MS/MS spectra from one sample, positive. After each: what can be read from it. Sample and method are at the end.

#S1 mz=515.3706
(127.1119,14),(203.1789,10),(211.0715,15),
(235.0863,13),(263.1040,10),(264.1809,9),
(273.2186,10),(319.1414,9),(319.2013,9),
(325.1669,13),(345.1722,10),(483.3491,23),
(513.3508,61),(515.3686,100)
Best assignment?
Unknown. Retention time: 6.6 min.

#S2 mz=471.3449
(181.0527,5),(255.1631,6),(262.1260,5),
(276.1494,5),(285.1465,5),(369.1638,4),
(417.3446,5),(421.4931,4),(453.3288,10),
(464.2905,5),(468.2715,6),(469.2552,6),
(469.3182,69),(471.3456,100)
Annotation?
Best ion formula, uncertain: C30H47O4+. This scan alone may not settle the call. Retention time: 7.0 min.

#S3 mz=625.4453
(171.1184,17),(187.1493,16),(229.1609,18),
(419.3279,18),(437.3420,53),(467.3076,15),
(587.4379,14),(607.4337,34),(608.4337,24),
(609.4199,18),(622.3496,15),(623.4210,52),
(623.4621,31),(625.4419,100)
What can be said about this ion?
Mass differences fit H2O to 607.4337. Candidate ion formulas, none certain: C34H61N2O8+ (85% of fragment height). Retention time: 7.2 min.

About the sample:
Acquired on: maXis
Sample metadata: method: C18 reverse phase, ESI positive, maXis; run type: blank
Title: Shiseido skin samples
Keywords: skin, beauty products
Repository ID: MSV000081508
